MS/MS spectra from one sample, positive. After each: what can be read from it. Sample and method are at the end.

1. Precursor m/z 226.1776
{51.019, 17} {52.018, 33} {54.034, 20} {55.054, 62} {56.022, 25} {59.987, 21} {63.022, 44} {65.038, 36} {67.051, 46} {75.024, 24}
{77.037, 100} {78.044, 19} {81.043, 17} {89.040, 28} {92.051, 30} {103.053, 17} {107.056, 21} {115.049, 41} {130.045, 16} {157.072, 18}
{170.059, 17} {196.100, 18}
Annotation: Fragments with one fitting formula: 55.054 C4H7+, 52.018 C3H2N+. No formula scored well. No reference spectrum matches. Observed at 1.8 min.

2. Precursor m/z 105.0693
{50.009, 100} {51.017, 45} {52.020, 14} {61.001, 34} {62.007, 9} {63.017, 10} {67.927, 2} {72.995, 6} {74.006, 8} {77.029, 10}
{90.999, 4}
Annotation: The ion is C8H9+. Some main peaks are unassigned, so the spectrum may be mixed. Observed at 1.9 min.

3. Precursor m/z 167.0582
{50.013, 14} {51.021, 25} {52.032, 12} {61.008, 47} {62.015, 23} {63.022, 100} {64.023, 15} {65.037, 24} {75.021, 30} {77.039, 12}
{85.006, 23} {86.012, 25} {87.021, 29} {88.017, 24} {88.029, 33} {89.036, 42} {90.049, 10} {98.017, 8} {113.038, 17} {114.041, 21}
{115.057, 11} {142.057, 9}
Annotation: No formula scored well. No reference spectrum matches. Observed at 1.8 min.

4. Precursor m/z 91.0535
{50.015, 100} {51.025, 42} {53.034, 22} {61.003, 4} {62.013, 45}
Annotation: The ion is C7H7+. A better scan would help confirm this. Some main peaks are unassigned, so the spectrum may be mixed. Observed at 1.9 min.

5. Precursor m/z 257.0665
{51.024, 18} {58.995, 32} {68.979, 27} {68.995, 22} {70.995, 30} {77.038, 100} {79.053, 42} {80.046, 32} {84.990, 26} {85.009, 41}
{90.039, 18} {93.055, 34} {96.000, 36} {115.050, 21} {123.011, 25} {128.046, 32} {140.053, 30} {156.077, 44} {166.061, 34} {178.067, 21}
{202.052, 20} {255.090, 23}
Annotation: The ion is C15H10N2NaO+. Another ion of the same compound would help confirm this. Some main peaks are unassigned, so the spectrum may be mixed. Observed at 1.8 min.

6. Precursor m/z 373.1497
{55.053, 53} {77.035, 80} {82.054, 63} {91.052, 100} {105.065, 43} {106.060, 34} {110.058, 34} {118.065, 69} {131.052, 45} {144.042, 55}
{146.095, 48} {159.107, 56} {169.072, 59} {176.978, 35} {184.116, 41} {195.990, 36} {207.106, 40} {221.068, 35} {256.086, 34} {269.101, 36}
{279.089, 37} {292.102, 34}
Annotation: Fragments with one fitting formula: 55.053 C4H7+. No formula scored well. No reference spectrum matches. Observed at 1.8 min.

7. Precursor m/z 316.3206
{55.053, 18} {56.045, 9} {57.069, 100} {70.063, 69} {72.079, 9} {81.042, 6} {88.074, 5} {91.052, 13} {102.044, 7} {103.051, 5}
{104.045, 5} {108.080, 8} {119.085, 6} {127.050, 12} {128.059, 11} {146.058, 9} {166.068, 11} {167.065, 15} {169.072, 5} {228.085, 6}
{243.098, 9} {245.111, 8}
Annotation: Ion formula probably C19H42NO2+. Some main peaks are unassigned, so the spectrum may be mixed. Observed at 2.3 min.

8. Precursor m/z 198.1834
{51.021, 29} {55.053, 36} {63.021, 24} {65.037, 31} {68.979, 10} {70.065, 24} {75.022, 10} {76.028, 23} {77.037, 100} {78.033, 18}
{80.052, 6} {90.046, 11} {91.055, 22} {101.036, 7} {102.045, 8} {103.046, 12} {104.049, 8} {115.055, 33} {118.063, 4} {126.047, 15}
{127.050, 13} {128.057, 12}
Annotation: Fragments with one fitting formula: 55.053 C4H7+. No formula scored well. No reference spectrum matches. Observed at 1.8 min.

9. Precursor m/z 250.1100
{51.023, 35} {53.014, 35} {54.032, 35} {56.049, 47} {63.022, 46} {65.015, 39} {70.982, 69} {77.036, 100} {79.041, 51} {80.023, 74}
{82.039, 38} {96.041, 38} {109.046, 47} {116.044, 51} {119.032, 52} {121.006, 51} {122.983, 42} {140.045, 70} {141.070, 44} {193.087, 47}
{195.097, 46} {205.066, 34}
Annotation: Fragments with one fitting formula: 141.070 C11H9+, 56.049 C3H6N+, 53.014 C2HN2+, 51.023 C4H3+. No formula scored well. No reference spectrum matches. Observed at 1.8 min.

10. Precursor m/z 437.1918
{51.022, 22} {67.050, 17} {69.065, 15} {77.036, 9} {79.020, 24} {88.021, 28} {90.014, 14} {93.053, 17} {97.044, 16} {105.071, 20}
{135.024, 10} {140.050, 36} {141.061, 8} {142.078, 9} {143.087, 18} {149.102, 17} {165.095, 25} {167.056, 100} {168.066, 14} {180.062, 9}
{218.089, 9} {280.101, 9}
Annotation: Ion formula probably C24H30NaO6+. A better scan would help confirm this. Observed at 2.3 min.

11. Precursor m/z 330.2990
{53.039, 18}(C4H5+) {55.053, 4}(C4H7+) {56.043, 19} {56.058, 8} {57.069, 100}(C4H9+) {66.047, 8} {67.054, 4}(C5H7+) {68.050, 22}(C4H6N+) {70.063, 46}(C4H8N+) {87.042, 86}
{88.042, 9} {88.075, 19}(C4H10NO+) {101.042, 6} {120.044, 12} {121.012, 10} {122.971, 4} {124.962, 21} {125.109, 10} {153.064, 5} {158.088, 13}
{199.088, 5} {222.980, 12}
Annotation: The ion is C19H40NO3+. A better scan would help confirm this. Observed at 2.2 min.
Ranked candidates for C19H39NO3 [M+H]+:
  Penaresidin A, CCC(C)C(O)CCCCCCCCCCC1NC(CO)C1O, p=0.08
  CCC(C)CC(O)CCCCCCCCCC1NC(CO)C1O, p=0.06
  Penaresidin B, CC(C)CC(O)CCCCCCCCCCC1NC(CO)C1O, p=0.05
  other, p=0.81

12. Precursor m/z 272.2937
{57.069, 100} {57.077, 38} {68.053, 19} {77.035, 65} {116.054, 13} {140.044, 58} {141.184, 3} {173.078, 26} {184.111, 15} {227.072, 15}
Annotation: Ion formula probably C17H38NO+. A better scan would help confirm this. Some main peaks are unassigned, so the spectrum may be mixed. Observed at 2.4 min.

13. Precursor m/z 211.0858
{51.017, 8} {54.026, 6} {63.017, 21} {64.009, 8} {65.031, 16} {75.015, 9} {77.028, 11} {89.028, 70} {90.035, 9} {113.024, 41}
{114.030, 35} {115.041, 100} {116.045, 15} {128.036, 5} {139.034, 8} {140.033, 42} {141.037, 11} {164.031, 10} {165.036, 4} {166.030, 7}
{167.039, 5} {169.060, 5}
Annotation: Ion formula probably C13H11N2O+. A better scan would help confirm this. Some main peaks are unassigned, so the spectrum may be mixed. Observed at 2.0 min.

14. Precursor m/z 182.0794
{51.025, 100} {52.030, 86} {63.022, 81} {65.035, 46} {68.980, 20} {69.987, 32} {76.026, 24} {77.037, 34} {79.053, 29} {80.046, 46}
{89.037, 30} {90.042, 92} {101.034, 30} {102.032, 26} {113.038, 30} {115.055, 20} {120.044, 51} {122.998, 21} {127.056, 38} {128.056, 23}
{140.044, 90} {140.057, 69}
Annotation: Ion formula probably C9H12NO3+. A better scan would help confirm this. Some main peaks are unassigned, so the spectrum may be mixed. Observed at 1.8 min.

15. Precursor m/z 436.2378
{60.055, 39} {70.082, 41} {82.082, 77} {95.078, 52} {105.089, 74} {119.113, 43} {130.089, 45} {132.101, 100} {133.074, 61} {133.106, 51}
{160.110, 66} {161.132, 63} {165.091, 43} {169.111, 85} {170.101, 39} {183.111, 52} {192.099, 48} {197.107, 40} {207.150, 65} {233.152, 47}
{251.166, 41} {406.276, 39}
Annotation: Fragments with one fitting formula: 105.089 C5H13O2+. No formula scored well. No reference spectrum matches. Observed at 1.7 min.

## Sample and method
Source: Antarctic bacteria
Instrument: Agilent QTOF
Run details: medium: M2; treatment: lipopolysaccharide (LPS)
Study: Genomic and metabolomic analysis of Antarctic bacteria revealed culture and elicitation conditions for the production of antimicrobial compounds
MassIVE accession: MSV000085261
